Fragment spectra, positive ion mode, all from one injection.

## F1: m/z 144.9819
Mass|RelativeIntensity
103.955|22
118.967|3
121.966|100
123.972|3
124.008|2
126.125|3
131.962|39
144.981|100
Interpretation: Reads as inorganic or metal-containing ion. (p = 0.80). Retention 9.9 min.

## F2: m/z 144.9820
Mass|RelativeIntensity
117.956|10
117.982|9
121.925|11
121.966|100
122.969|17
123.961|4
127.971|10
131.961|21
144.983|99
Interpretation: Reads as inorganic or metal-containing ion. (p = 0.80). Retention 9.7 min.

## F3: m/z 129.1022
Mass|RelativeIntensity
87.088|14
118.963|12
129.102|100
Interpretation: Tentative composition C6H13N2O+. This scan alone may not settle the call. Retention 9.9 min.

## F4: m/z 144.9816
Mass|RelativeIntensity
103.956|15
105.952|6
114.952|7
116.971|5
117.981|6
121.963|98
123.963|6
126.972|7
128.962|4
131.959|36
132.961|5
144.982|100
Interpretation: Reads as inorganic or metal-containing ion. (p = 0.80). Retention 9.8 min.

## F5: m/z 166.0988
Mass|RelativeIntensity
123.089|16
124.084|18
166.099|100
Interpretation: Tentative composition C8H12N3O+. This scan alone may not settle the call. Retention 9.8 min.

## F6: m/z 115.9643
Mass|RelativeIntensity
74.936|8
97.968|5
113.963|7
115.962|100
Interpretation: Reads as inorganic or metal-containing ion. This scan alone may not settle the call. (p = 0.77). Retention 10.0 min.

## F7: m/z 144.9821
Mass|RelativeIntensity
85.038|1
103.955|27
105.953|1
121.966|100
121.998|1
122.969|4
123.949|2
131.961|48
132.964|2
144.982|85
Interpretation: Reads as inorganic or metal-containing ion. (p = 0.80). Retention 9.9 min.

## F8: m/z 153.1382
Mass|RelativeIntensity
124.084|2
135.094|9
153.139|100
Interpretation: Tentative composition C9H17N2+. Retention 9.9 min.

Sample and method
Species: Homo sapiens
MS platform: maXis
Preparation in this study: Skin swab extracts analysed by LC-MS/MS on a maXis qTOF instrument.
Run details: material: skin swab extract
Dataset: skin swabs
Keywords: skin swabs, lesions
